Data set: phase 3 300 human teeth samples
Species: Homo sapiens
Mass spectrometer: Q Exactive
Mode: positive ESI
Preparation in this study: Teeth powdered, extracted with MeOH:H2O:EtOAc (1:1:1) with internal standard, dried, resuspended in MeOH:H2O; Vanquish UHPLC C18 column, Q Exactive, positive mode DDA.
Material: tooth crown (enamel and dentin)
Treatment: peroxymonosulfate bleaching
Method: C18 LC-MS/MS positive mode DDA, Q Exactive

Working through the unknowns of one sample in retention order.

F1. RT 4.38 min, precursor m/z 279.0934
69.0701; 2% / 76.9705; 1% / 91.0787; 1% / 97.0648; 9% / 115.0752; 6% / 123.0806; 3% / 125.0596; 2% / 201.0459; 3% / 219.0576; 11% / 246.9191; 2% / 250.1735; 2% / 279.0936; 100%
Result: Ion formula C18H16OP+; adduct and structure open.

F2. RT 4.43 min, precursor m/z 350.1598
97.0649; 8% C6H9O+ / 123.0809; 7% / 165.0549; 10% C9H9O3+ / 175.0759; 16% C11H11O2+ / 189.0911; 7% C12H13O2+ / 191.0703; 9% C11H11O3+ / 215.1071; 9% C14H15O2+ / 217.1231; 8% C14H17O2+ / 219.0657; 100% C12H11O4+ / 219.0999; 7% / 220.0692; 21% / 233.1172; 64% C14H17O3+ / 234.1208; 12% / 243.1020; 10% C15H15O3+ / 247.0974; 9% C14H15O4+ / 258.1129; 11% C15H16NO3+ (C3H8O3 lost) / 261.1121; 26% C15H17O4+ (C3H7NO2 lost) / 318.1346; 8% C17H20NO5+ (CH4O lost)
Result: C18H24NO6+; most likely C18H23NO6 as [M+H]+. No structure assigned. Confidence 0.85.

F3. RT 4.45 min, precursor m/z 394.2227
97.0649; 15% C6H9O+ / 99.0442; 9% C5H7O2+ / 99.0801; 6% C6H11O+ / 113.0598; 10% C6H9O2+ / 123.0807; 13% / 165.0910; 16% C10H13O2+ / 183.1019; 9% C10H15O3+ / 193.0876; 7% / 205.0864; 8% C12H13O3+ / 219.0652; 35% C12H11O4+ / 220.0687; 10% / 225.1279; 6% / 233.1171; 20% C14H17O3+ / 261.1126; 20% C15H17O4+ / 263.1276; 12% C15H19O4+ / 301.1105; 8% / 301.1431; 100% C18H21O4+ (C3H11NO2 lost) / 343.1522; 6%
Result: C21H32NO6+; most likely C21H28O6 as [M+NH4]+. No structure assigned. Confidence 0.73.

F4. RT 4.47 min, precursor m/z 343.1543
97.0648; 8% C6H9O+ / 105.0337; 40% C7H5O+ / 109.0650; 7% C7H9O+ / 109.1012; 4% / 113.0601; 4% C6H9O2+ / 123.0805; 17% / 137.0601; 4% / 151.0757; 4% C9H11O2+ / 163.0756; 63% C10H11O2+ / 177.0916; 5% C11H13O2+ / 240.2326; 85% / 241.2336; 3% / 273.1125; 6% C16H17O4+ (C4H6O lost) / 291.1974; 4% / 301.1434; 100% C18H21O4+ (C2H2O lost) / 302.1469; 10% / 309.1682; 3% / 315.1591; 9% C19H23O4+ (CO lost)
Result: Tentative composition C20H23O5+. Confidence 0.63.

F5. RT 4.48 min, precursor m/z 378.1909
97.0649; 14% C6H9O+ / 99.0439; 6% C5H7O2+ / 111.0804; 14% C7H11O+ / 123.0809; 9% / 139.0753; 6% C8H11O2+ / 181.0861; 5% C10H13O3+ / 203.0705; 5% C12H11O3+ / 245.1171; 100% C15H17O3+ / 246.1196; 24% / 259.0604; 11% / 259.0962; 8% C15H15O4+ / 273.1122; 36% C16H17O4+ / 273.1392; 5% / 274.1149; 8% / 301.1110; 7% / 301.1433; 79% C18H21O4+ (C2H7NO2 lost) / 302.1481; 8% / 310.3258; 5%
Result: C20H28NO6+; most likely C20H24O6 as [M+NH4]+. No structure assigned. This scan alone may not settle the call. Confidence 0.81.

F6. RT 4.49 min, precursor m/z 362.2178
81.0702; 12% C6H9+ / 95.0856; 15% C7H11+ / 97.0649; 51% C6H9O+ / 99.0442; 35% C5H7O2+ / 101.0596; 24% C5H9O2+ / 107.9669; 24% / 109.0649; 14% C7H9O+ / 111.0804; 17% C7H11O+ / 113.0598; 34% C6H9O2+ / 115.0755; 16% C6H11O2+ / 123.0807; 23% / 163.0759; 13% C10H11O2+ / 169.0863; 12% C9H13O3+ / 177.0921; 12% C11H13O2+ / 273.1105; 11% / 301.1102; 12% / 301.1438; 100% / 302.1464; 58%
Result: C17H32NO7+; most likely C17H28O7 as [M+NH4]+. No structure assigned. This scan alone may not settle the call. Confidence 0.79.

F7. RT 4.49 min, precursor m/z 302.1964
95.0855; 10% C7H11+ / 97.0649; 29% C6H9O+ / 99.0443; 52% C5H7O2+ / 101.0598; 20% C5H9O2+ / 107.0855; 15% C8H11+ / 109.0649; 11% C7H9O+ / 109.1013; 11% C8H13+ / 111.0808; 8% C7H11O+ / 113.0598; 15% C6H9O2+ / 115.0755; 8% C6H11O2+ / 121.1015; 16% C9H13+ / 123.0806; 17% / 125.0964; 11% C8H13O+ / 137.0964; 9% C9H13O+ / 157.0864; 14% C8H13O3+ / 161.1327; 8% C12H17+ / 240.2325; 100% / 241.2356; 35%
Result: C15H28NO5+; most likely C15H24O5 as [M+NH4]+. No structure assigned. Confidence 0.89.

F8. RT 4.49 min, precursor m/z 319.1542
68.9975; 14% C3HO2+ / 95.0493; 6% C6H7O+ / 95.0857; 6% C7H11+ / 97.0649; 19% C6H9O+ / 99.0442; 9% C5H7O2+ / 111.0442; 53% C6H7O2+ / 113.0600; 14% C6H9O2+ / 115.0755; 6% C6H11O2+ / 207.1018; 13% C12H15O3+ / 221.1181; 17% C13H17O3+ (C5H6O2 lost) / 231.1027; 5% C14H15O3+ (C4H8O2 lost) / 249.1130; 20% C14H17O4+ (C4H6O lost) / 256.2641; 14% / 259.0947; 6% / 300.1602; 15% / 319.1547; 100% C18H23O5+ (precursor)
Result: Tentative composition C18H23O5+. Confidence 0.72.

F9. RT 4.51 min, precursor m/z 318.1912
55.0547; 13% C4H7+ / 95.0859; 12% C7H11+ / 97.0651; 68% C6H9O+ / 99.0441; 19% C5H7O2+ / 99.0806; 21% C6H11O+ / 101.0599; 21% C5H9O2+ / 111.0442; 59% C6H7O2+ / 111.0805; 14% C7H11O+ / 113.0599; 40% C6H9O2+ / 115.0756; 26% C6H11O2+ / 123.0807; 23% / 125.0602; 14% C7H9O2+ / 137.0968; 13% C9H13O+ / 193.0863; 13% / 207.1016; 12% C12H15O3+ / 221.1167; 16% C13H17O3+ (C2H11NO3 lost) / 249.1121; 14% / 257.2671; 100%
Result: C15H28NO6+; most likely C15H24O6 as [M+NH4]+. No structure assigned. Confidence 0.90.

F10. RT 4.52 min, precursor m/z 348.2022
97.0650; 8% C6H9O+ / 99.0443; 4% C5H7O2+ / 101.0596; 5% C5H9O2+ / 109.0652; 4% C7H9O+ / 109.1015; 5% C8H13+ / 113.0599; 100% C6H9O2+ / 123.0442; 5% C7H7O2+ / 123.0809; 5% / 137.0966; 11% C9H13O+ / 141.0550; 36% C7H9O3+ / 142.0582; 7% / 165.0910; 9% C10H13O2+ / 166.0971; 6% / 169.0863; 13% C9H13O3+ / 183.1016; 4% / 259.1332; 6% C16H19O3+ (H11NO4 lost) / 287.1278; 15% / 288.1317; 8%
Result: Tentative composition C16H30NO7+. The call may need more than this one scan. Confidence 0.60.

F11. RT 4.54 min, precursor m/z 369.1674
69.9050; 2% / 80.0234; 3% / 93.9930; 2% / 148.0861; 7% / 161.0212; 20% C7H6NaO3+ / 162.0254; 4% / 163.0367; 7% C7H8NaO3+ / 164.0394; 2% / 188.0811; 38% C10H13NaO2+• / 189.0522; 9% C9H10NaO3+ / 189.0843; 10% / 190.0553; 3% / 203.0677; 3% / 204.0760; 78% C10H13NaO3+• / 205.0826; 32% / 206.0869; 5% / 288.9238; 2% / 369.1675; 100% C20H26NaO5+ (precursor)
Result: C20H26NaO5+; most likely C20H26O5 as [M+Na]+. No structure assigned. Confidence 0.85.

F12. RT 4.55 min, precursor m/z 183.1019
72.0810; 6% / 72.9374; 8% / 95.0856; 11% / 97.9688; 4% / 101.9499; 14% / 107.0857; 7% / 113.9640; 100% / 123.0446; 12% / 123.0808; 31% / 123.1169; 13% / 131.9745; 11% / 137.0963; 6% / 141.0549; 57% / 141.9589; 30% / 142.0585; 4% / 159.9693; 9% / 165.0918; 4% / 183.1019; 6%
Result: C10H15O3+; most likely C10H14O3 as [M+H]+. No structure assigned. Much of the strong signal is not assigned to this ion.

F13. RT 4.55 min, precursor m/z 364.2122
109.1014; 3% / 123.0443; 4% C7H7O2+ / 135.0811; 2% / 137.0966; 8% C9H13O+ / 138.1005; 2% / 141.0550; 100% C7H9O3+ / 142.0585; 14% / 165.0914; 13% C10H13O2+ / 166.0950; 2% / 183.1021; 23% C10H15O3+ / 184.1053; 6% / 245.0814; 3% / 259.1331; 4% / 287.1281; 27% C17H19O4+ (C3H11NO lost) / 288.1314; 10% / 289.1429; 4% / 301.1802; 2% / 329.1757; 2%
Result: C20H30NO5+; most likely C20H26O5 as [M+NH4]+. No structure assigned. Confidence 0.77.

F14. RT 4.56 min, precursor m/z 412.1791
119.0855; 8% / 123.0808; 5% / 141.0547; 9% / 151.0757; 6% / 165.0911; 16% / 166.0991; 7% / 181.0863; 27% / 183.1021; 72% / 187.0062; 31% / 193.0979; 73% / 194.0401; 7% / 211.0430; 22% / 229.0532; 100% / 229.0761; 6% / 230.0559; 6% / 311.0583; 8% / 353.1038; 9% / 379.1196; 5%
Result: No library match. Candidate ion formulas, none certain: C22H27N3O3P+ (87% of fragment height). Top candidate: [M+H]+ of C22H26N3O3P. If C22H27N3O3P+: fragment formulas: 311.0583 C16H12N2O3P+, 229.0761 C16H9N2+, 119.0855 C9H11+.

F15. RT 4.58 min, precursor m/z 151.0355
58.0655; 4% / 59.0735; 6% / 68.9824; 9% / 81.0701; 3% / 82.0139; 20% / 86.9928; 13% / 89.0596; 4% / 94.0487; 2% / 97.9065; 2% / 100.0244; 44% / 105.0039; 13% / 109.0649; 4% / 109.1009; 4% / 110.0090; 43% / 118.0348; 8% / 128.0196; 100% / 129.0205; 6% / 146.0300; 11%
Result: Likely magnesium adduct ion: MgC5H7N2O2+. Confidence 0.79.

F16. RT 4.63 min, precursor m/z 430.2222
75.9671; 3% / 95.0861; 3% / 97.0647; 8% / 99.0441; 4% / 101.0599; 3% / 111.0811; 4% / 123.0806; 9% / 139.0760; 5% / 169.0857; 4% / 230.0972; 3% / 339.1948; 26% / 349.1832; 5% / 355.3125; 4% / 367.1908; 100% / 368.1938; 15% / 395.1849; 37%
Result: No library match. Candidate ion formulas, none certain: C24H32NO6+ (81% of fragment height). If C24H32NO6+: main product ions: 395.1849 C24H27O5+, 367.1908 C23H27O4+, 339.1948 C22H27O3+, 169.0857 C9H13O3+, 139.0760 C8H11O2+, 111.0811 C7H11O+, 97.0647 C6H9O+. Mass differences fit H2O + NH3 to 395.1849.

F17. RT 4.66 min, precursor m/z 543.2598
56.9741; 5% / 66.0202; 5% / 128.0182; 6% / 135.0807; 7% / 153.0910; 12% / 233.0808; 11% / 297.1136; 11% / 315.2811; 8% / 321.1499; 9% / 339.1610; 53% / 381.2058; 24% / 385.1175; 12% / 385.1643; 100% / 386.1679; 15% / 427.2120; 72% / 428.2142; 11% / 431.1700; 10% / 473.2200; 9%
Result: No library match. No confident formula. Mass differences fit C6H10O5 to 381.2058. Low-mass fragments fit 135.0807 C9H11O+.

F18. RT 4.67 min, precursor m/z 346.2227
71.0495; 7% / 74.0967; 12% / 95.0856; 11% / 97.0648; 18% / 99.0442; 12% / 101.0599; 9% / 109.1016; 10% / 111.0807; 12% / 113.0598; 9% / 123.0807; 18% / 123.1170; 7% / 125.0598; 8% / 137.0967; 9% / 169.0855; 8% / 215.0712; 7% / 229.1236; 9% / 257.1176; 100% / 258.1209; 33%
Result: Ion formula C17H32NO6+; adduct and structure open. This scan alone may not settle the call. Much of the strong signal is not assigned to this ion.

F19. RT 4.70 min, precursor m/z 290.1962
95.0492; 9% C6H7O+ / 95.0855; 15% C7H11+ / 97.0648; 19% C6H9O+ / 99.0443; 8% C5H7O2+ / 99.0807; 9% C6H11O+ / 101.0600; 22% C5H9O2+ / 109.0649; 13% C7H9O+ / 111.0443; 11% C6H7O2+ / 113.0600; 18% C6H9O2+ / 115.0755; 7% C6H11O2+ / 121.1013; 14% C9H13+ / 123.0806; 16% / 127.0757; 33% C7H11O2+ / 139.1122; 12% C9H15O+ / 167.1068; 22% / 169.0861; 100% / 227.1279; 17% C12H19O4+ (C2H9NO lost) / 237.1107; 6%
Result: C14H28NO5+; most likely C14H24O5 as [M+NH4]+. No structure assigned. Confidence 0.90.

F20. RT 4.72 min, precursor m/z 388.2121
97.0649; 2% / 99.0441; 2% / 114.0684; 1% / 123.0806; 2% / 151.0393; 39% C8H7O3+ / 152.0425; 6% / 169.0493; 1% / 169.0862; 1% / 177.0911; 8% C11H13O2+ / 193.0489; 2% / 259.0958; 1% / 260.1028; 1% / 301.1437; 100% C18H21O4+ (C4H9NO lost) / 302.1471; 48% / 303.1497; 4%
Result: Tentative composition C22H30NO5+. Confidence 0.80.

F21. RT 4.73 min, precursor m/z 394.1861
69.0339; 3% / 71.0495; 6% C4H7O+ / 97.0285; 4% / 97.0650; 4% C6H9O+ / 197.0970; 2% / 243.1011; 3% / 247.0603; 15% C13H11O5+ / 261.1133; 3% / 265.0710; 100% C13H13O6+ / 266.0743; 9% / 271.0977; 4% / 289.1072; 29% C16H17O5+ / 290.1081; 2% / 307.1182; 7% C16H19O6+ (C4H9NO lost) / 317.1013; 2% / 335.1130; 31% C17H19O7+ (C3H9N lost) / 336.1191; 2% / 377.1593; 5% C20H25O7+ (NH3 lost)
Result: Tentative composition C20H28NO7+. Confidence 0.69.

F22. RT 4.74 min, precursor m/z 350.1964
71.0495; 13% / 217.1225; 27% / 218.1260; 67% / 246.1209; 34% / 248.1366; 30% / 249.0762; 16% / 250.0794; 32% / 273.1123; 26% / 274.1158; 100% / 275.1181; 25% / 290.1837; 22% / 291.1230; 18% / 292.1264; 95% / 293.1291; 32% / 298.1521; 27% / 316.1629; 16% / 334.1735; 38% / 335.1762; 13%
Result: Tentative composition C19H28NO5+. Much of the strong signal is not assigned to this ion.

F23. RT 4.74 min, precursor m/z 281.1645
95.0854; 6% C7H11+ / 109.1015; 4% C8H13+ / 115.0756; 5% / 121.1015; 5% C9H13+ / 123.0805; 6% / 146.0603; 11% C9H8NO+ / 147.0679; 8% / 160.0755; 4% C10H10NO+ / 188.1076; 14% C12H14NO+ (C6H7N lost) / 189.1150; 16% C12H15NO+• / 224.0943; 11% C14H12N2O+• / 225.1026; 100% C14H13N2O+ (C4H8 lost) / 226.1066; 8% / 238.1103; 34% C15H14N2O+• / 239.1181; 68% C15H15N2O+ (C3H6 lost) / 240.1209; 8% / 281.1649; 69% C18H21N2O+ (precursor)
Result: Tentative composition C18H21N2O+. Confidence 0.73.

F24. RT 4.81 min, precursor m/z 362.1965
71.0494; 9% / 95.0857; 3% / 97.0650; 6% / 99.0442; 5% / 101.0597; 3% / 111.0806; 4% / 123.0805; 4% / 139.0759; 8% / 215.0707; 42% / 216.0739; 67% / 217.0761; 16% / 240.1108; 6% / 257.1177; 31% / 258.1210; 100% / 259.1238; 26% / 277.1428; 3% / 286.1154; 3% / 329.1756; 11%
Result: Ion formula C20H28NO5+; adduct and structure open. This scan alone may not settle the call. Much of the strong signal is not assigned to this ion.

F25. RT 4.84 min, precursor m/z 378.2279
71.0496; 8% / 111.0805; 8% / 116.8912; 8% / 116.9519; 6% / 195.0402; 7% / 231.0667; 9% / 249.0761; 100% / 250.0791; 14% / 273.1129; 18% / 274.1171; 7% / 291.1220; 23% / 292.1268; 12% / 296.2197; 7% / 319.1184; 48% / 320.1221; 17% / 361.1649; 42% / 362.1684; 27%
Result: Ion formula C21H32NO5+; adduct and structure open. This scan alone may not settle the call. Much of the strong signal is not assigned to this ion.
